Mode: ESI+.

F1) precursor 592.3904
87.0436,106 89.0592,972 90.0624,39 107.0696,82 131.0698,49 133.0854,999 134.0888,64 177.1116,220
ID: C26H58NO13+; most likely C26H54O13 as [M+NH4]+. No structure assigned. Class: Organooxygen compounds. Retention 241 s.
Structure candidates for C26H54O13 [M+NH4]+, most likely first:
  CCOCCOCCOCCOCCOCCOCCOCCOCCOCCOCCOCCOCCO 43%
  OCCOCCOCCOCCOCCOCCCCOCCOCCOCCOCCOCCOCCO 5%
  none of these 52%
Peak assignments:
  87.0436: C4H7O2+
  89.0592: C4H9O2+
  107.0696: C4H11O3+
  131.0698: C6H11O3+
  133.0854: C6H13O3+
  177.1116: C8H17O4+

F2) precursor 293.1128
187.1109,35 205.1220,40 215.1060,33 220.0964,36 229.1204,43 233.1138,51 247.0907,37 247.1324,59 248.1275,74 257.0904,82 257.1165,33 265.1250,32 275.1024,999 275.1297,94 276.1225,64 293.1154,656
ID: Losses from the precursor: H2O to 275.1024. Candidate ion formulas, none certain: C14H17N2O5+ (42% of fragment height). The first would be C14H16N2O5 as [M+H]+. If C14H17N2O5+: peaks explained: 275.1024 C14H15N2O4+, 257.0904 C14H13N2O3+, 205.1220 C13H17O2+. Retention 248 s.

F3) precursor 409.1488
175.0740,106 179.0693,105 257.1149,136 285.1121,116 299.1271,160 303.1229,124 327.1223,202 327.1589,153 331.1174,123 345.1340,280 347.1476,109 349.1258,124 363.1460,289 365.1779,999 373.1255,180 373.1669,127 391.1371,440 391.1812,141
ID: Losses from the precursor: H2O to 391.1371, 2 H2O to 373.1255, C2H4O2 to 349.1258. Retention 248 s.

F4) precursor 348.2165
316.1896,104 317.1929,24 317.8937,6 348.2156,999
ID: Tentative composition C20H30NO4+. Retention 253 s.
Peak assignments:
  316.1896: C19H26NO3+ (loss of CH4O)
  348.2156: C20H30NO4+ precursor

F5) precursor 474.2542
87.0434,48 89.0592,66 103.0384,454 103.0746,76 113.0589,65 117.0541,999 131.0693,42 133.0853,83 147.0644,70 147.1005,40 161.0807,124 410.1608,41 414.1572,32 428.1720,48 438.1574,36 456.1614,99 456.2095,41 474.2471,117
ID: Likely COC(=O)COCCOCCOCCOCCOCCOCCOCCOCC(=O)O (C19H36O12, [M+NH4]+). Class: Carboxylic acids and derivatives. Retention 253 s.
Structure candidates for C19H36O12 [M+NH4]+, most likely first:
  COC(=O)COCCOCCOCCOCCOCCOCCOCCOCC(=O)O 70%
  none of these 30%
Peak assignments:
  87.0434: C4H7O2+
  89.0592: C4H9O2+
  103.0384: C4H7O3+
  103.0746: C5H11O2+
  113.0589: C6H9O2+
  117.0541: C5H9O3+ (*CCOCC(=O)OC)
  131.0693: C6H11O3+
  133.0853: C6H13O3+
  147.0644: C6H11O4+
  161.0807: C7H13O4+ (*CCOCCOCC(=O)OC)
  474.2471: C19H40NO12+ precursor

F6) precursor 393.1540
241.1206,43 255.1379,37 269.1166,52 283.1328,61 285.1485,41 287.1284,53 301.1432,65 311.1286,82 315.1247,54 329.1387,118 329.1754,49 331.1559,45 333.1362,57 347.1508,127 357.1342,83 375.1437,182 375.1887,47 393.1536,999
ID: C20H25O8+; most likely C20H24O8 as [M+H]+. No structure assigned. Retention 256 s.

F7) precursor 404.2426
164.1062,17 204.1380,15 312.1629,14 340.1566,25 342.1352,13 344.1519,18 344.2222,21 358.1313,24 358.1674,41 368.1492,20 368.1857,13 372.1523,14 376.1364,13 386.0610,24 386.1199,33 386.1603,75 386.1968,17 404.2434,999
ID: Likely calcium adduct ion: CaC17H38N3O5+. Retention 256 s.

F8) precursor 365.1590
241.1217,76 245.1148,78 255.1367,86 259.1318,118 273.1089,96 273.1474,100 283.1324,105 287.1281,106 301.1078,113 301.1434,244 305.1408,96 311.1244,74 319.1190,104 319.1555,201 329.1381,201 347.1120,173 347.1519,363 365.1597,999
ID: Ion formula C19H25O7+; adduct and structure open. This scan alone may not settle the call. Retention 257 s.

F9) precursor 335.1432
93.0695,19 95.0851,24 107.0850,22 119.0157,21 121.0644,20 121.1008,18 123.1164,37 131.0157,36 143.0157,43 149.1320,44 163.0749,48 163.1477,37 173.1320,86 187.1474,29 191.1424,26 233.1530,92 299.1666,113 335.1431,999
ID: Losses from the precursor: HCl to 299.1666. Fragments with one fitting formula: 173.1320 C13H17+, 163.1477 C12H19+, 149.1320 C11H17+, 123.1164 C9H15+, 121.1008 C9H13+, 121.0644 C8H9O+, 107.0850 C8H11+, 95.0851 C7H11+, 93.0695 C7H9+. Retention 260 s.

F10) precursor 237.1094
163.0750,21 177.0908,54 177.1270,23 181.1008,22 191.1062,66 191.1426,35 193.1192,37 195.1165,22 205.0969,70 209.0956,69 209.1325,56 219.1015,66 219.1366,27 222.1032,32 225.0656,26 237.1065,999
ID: Tentative composition C11H18NaO4+. Retention 262 s.

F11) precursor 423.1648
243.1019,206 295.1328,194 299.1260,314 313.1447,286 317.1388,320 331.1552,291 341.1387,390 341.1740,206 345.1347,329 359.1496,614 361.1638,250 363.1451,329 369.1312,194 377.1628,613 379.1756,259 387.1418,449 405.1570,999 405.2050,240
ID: Losses from the precursor: 2 H2O to 387.1418, 3 H2O to 369.1312. Retention 262 s.

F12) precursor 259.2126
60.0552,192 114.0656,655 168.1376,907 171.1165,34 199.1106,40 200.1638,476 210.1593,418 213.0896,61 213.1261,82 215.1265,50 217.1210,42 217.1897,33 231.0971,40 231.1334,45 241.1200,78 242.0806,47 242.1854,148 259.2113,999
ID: C12H27N4O2+; most likely C12H26N4O2 as [M+H]+. No structure assigned. Retention 265 s.
Peak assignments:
  114.0656: C4H8N3O+
  168.1376: C10H18NO+ (loss of C2H9N3O)
  200.1638: C11H22NO2+ (loss of CH5N3)
  210.1593: C11H20N3O+ (loss of CH7NO)
  242.1854: C12H24N3O2+ (loss of NH3)
  259.2113: C12H27N4O2+ precursor

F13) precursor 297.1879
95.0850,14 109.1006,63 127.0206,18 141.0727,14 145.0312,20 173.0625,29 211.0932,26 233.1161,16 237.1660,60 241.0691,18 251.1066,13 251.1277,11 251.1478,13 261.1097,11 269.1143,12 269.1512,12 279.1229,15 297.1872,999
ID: Losses from the precursor: C2H4O2 to 237.1660. Fragments with one fitting formula: 109.1006 C8H13+, 95.0850 C7H11+. Candidate ion formulas, none certain: C17H29O2S+ (51% of fragment height). Retention 270 s.

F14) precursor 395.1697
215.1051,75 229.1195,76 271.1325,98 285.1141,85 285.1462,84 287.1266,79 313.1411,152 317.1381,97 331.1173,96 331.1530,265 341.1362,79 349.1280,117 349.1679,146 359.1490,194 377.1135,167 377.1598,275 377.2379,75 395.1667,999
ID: C20H27O8+; most likely C20H26O8 as [M+H]+. No structure assigned. Retention 270 s.
Peak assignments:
  215.1051: C14H15O2+
  271.1325: C17H19O3+
  285.1462: C18H21O3+
  287.1266: C17H19O4+
  313.1411: C19H21O4+ (loss of CH6O4)
  317.1381: C18H21O5+ (loss of C2H6O3)
  331.1173: C18H19O6+ (loss of C2H8O2)
  331.1530: C19H23O5+ (loss of CH2O2 + H2O)
  341.1362: C20H21O5+ (loss of 3 H2O)
  349.1280: C18H21O7+ (loss of C2H6O)
  395.1667: C20H27O8+ precursor

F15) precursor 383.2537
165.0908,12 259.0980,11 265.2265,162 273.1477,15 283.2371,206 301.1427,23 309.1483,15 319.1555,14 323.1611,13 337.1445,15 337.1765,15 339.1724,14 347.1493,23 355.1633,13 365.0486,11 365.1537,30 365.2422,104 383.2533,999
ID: Tentative composition C20H35N2O5+. Retention 274 s.
Peak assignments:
  165.0908: C10H13O2+
  265.2265: C16H29N2O+
  273.1477: C17H21O3+
  283.2371: C16H31N2O2+
  365.2422: C20H33N2O4+ (loss of H2O)
  383.2533: C20H35N2O5+ precursor

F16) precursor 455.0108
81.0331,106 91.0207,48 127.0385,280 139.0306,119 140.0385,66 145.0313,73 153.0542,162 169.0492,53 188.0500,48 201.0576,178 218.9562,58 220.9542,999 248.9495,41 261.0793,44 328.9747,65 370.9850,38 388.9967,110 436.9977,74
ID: Fragments with one fitting formula: 169.0492 C8H9O4+, 153.0542 C8H9O3+, 127.0385 C6H7O3+, 81.0331 C5H5O+. Retention 275 s.

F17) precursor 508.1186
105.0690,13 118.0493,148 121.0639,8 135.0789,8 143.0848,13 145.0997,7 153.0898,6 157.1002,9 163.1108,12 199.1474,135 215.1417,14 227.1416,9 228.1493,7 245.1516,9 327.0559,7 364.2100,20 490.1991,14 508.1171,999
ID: Fragments with one fitting formula: 163.1108 C11H15O+, 157.1002 C12H13+, 143.0848 C11H11+, 121.0639 C8H9O+, 118.0493 C4H8NO3+, 105.0690 C8H9+. Retention 277 s.

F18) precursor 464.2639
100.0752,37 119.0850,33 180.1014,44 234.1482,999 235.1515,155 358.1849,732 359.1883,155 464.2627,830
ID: Tentative composition C25H38NO7+. Retention 278 s.
Peak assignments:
  180.1014: C10H14NO2+
  234.1482: C14H20NO2+
  358.1849: C17H28NO7+
  464.2627: C25H38NO7+ precursor

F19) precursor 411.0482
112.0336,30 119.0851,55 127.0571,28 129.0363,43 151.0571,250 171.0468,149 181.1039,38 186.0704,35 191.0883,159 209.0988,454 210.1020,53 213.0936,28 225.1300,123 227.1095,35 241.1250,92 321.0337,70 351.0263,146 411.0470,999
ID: Losses from the precursor: C2H4O2 to 351.0263. Candidate ion formulas, none certain: C16H20BrN4O2S+ (88% of fragment height). The first would be C16H19BrN4O2S as [M+H]+. If C16H20BrN4O2S+: fragment formulas: 351.0263 C14H16BrN4S+, 321.0337 C13H14BrN4O+, 227.1095 C12H19O2S+, 213.0936 C11H17O2S+, 209.0988 C12H17OS+, 191.0883 C12H15S+, 181.1039 C11H17S+, 171.0468 C8H11O2S+, 151.0571 C9H11S+, 129.0363 C6H9OS+, 127.0571 C7H11S+, 119.0851 C9H11+. Retention 279 s.

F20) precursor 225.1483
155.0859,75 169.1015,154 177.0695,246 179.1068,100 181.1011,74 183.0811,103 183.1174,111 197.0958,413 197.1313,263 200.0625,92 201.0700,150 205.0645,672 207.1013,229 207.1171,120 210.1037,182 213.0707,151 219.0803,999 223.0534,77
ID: Ion formula C13H21O3+; adduct and structure open. This scan alone may not settle the call. Retention 279 s.

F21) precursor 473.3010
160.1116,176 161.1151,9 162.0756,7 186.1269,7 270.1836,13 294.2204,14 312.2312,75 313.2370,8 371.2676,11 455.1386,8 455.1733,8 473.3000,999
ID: C27H41N2O5+; most likely C27H40N2O5 as [M+H]+. No structure assigned. Retention 282 s.
Structure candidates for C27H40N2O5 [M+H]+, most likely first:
  CC(=O)C1CCC2C3CCC4=CC(=NOCC(=O)NCCCC(=O)O)CCC4(C)C3CCC12C (in silico) 10%
  COC(=O)C(C)NC(=O)CON=C1C=C2CCC3C(CCC4(C)C(C(C)=O)CCC34)C2(C)CC1 (in silico) 5%
  CC(=O)C1CCC2C3CCC4=CC(=NOC(=O)C(NC(=O)O)C(C)C)CCC4(C)C3CCC12C 4%
  none of these 81%
Peak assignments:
  160.1116: C11H14N+
  270.1836: C18H24NO+
  294.2204: C21H28N+
  312.2312: C21H30NO+
  371.2676: C23H35N2O2+
  473.3000: C27H41N2O5+ precursor

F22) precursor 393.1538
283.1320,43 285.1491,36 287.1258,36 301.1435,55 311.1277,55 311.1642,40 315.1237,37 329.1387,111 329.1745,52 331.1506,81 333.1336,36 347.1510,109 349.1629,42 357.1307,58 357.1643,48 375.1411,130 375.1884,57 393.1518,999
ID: C20H25O8+; most likely C20H24O8 as [M+H]+. No structure assigned. Retention 286 s.

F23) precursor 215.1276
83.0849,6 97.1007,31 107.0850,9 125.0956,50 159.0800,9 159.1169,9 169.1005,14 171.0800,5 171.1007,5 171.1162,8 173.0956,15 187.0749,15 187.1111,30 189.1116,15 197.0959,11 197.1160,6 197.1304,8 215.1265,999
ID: Tentative composition C11H19O4+. Retention 287 s.

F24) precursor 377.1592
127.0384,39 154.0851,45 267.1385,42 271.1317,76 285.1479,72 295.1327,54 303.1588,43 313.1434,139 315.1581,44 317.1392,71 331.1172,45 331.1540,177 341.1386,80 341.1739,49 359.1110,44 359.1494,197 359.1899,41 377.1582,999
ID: C20H25O7+; most likely C20H24O7 as [M+H]+. No structure assigned. Retention 287 s.

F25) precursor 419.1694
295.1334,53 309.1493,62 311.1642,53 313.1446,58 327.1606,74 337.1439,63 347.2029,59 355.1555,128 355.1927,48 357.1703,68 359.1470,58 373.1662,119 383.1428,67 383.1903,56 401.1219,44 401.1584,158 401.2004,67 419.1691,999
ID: Ion formula C22H27O8+; adduct and structure open. Retention 290 s.

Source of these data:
Source given for the study: environmental samples
MS platform: LTQ Orbitrap Elite
Material: seawater or river water
Extract: PPL solid-phase extraction
Latitude and longitude as deposited: 32.58 N, 117.14 W
Method: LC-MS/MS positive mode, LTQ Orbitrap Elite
Setting: pier ocean water
Site: Imperial Beach
Study: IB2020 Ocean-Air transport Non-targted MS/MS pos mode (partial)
